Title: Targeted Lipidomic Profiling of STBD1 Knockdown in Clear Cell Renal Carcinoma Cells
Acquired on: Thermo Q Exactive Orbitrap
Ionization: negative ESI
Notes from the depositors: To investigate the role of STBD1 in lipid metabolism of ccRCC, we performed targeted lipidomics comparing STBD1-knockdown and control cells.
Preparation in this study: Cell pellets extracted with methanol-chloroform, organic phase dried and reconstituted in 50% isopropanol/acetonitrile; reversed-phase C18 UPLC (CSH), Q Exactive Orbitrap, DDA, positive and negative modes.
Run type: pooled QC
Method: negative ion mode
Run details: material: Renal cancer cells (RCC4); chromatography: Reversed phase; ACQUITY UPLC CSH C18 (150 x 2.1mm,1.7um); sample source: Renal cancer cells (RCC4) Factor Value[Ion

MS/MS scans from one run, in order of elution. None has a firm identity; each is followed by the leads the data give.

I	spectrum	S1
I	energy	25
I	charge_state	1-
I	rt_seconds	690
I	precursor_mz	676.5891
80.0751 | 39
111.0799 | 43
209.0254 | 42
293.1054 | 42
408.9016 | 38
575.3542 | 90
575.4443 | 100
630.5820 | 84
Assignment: Best ion formula, uncertain: C42H78NO5-. Some main peaks are unassigned, so the spectrum may be mixed.

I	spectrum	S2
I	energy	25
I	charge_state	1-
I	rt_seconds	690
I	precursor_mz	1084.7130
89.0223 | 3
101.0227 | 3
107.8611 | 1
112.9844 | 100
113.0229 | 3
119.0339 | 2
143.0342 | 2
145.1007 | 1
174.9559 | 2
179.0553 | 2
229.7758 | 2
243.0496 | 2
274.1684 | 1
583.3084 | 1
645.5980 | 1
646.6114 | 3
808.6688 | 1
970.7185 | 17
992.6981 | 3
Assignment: Composition C56H103NNaO17-; not identified further. This ion alone may not settle the call.

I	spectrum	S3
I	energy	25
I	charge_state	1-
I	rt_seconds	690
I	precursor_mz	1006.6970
89.0230 | 28
101.0230 | 26
107.8604 | 6
113.0232 | 14
119.0338 | 17
123.1029 | 5
143.0340 | 11 <C6H7O4->
145.9939 | 5
161.0452 | 14 <C6H9O5->
179.0557 | 20 <C6H11O6->
646.6157 | 16 <C42H80NO3->
790.6539 | 14
808.6642 | 9
872.2101 | 6
970.7200 | 100 <C54H100NO13- (loss of HCl)>
1006.6960 | 61 <precursor>
Assignment: C54H101ClNO13-; most likely C54H101NO13 as [M+Cl]-. No structure assigned.

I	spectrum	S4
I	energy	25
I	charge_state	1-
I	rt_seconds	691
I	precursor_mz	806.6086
178.1088 | 1
235.2191 | 2
255.2336 | 4 <C16H31O2->
313.2896 | 2
357.2349 | 3
357.2801 | 100 <C24H37O2->
357.3257 | 2
358.2840 | 2
448.3204 | 6 <C23H47NO5P->
466.3296 | 8 <C23H49NO6P->
746.5706 | 3
806.6052 | 19 <precursor>
Assignment: Likely the lipid PE O-42:5 (C47H86NO7P, [M-H]-).

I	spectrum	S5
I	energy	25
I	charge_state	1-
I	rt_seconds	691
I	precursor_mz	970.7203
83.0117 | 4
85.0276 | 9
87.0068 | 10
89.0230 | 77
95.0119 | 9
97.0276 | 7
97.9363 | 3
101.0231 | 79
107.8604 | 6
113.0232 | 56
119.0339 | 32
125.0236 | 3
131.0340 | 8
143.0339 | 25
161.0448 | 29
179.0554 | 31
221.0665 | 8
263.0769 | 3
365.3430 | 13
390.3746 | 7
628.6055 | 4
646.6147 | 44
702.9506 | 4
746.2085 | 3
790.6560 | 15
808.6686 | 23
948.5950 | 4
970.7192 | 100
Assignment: Composition C54H100NO13-; not identified further.

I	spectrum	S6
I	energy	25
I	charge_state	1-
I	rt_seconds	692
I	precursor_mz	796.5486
80.9526 | 3
106.9927 | 1
140.0107 | 2
281.2487 | 100 <C18H33O2->
283.2642 | 2
309.2804 | 5 <C20H37O2->
333.2802 | 5 <C22H37O2->
446.3029 | 4
464.3144 | 8 <C23H47NO6P->
728.5601 | 40 <C41H79NO7P- (loss of CHNaO2)>
Assignment: Tentatively the lipid PE O-36:2 (C41H80NO7P, [M-H+HCOONa]-). This ion alone may not settle the call.

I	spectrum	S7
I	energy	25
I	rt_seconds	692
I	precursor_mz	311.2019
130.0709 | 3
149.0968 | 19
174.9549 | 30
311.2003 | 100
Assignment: Best ion formula, uncertain: C21H27O2-.

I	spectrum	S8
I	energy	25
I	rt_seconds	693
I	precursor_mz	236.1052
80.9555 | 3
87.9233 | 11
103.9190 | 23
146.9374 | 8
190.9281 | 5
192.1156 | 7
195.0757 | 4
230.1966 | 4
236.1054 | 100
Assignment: Likely inorganic or metal-containing ion. The spectrum may be mixed.

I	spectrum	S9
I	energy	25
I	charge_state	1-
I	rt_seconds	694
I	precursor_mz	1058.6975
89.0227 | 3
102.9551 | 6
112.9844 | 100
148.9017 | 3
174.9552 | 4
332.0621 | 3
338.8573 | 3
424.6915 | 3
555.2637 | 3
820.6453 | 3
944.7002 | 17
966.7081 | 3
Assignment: Best ion formula, uncertain: C54H101NNaO17-. This ion alone may not settle the call.

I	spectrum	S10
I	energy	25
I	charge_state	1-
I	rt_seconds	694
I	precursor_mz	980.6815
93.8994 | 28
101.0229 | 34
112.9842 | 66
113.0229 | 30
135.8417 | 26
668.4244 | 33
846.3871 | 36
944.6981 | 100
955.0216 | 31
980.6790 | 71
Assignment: Best ion formula, uncertain: C52H99ClNO13-. This ion alone may not settle the call. Some main peaks are unassigned, so the spectrum may be mixed.

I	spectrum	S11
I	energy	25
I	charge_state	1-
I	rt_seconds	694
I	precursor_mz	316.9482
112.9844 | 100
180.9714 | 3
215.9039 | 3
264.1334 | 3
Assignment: Likely inorganic or metal-containing ion.

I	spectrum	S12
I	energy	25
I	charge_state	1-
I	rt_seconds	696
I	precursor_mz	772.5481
173.9624 | 4
255.2079 | 9
255.2326 | 100 <C16H31O2->
281.2486 | 8 <C18H33O2->
283.2643 | 9 <C18H35O2->
466.3317 | 7
503.7679 | 5
528.3867 | 5
691.3799 | 6
704.5624 | 52
713.5665 | 5
Assignment: Best ion formula, uncertain: C40H80NNaO9P-. This ion alone may not settle the call.

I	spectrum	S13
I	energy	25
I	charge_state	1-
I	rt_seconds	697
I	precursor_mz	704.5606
255.2329 | 100 <C16H31O2->
283.2645 | 2
448.3199 | 3
466.3315 | 6 <C23H49NO6P->
704.5601 | 23 <precursor>
Assignment: C39H79NO7P-; most likely C39H80NO7P as [M-H]-. No structure assigned. Likely class: Glycerophospholipids.

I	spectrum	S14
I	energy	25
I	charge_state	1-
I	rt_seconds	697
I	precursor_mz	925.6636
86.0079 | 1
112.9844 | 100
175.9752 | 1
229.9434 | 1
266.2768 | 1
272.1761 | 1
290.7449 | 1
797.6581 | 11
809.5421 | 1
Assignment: Composition C49H95N2NaO10P-; not identified further. This ion alone may not settle the call.

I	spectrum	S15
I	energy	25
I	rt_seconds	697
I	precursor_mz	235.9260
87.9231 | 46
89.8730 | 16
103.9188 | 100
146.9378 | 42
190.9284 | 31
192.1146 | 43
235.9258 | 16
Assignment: Likely inorganic or metal-containing ion.
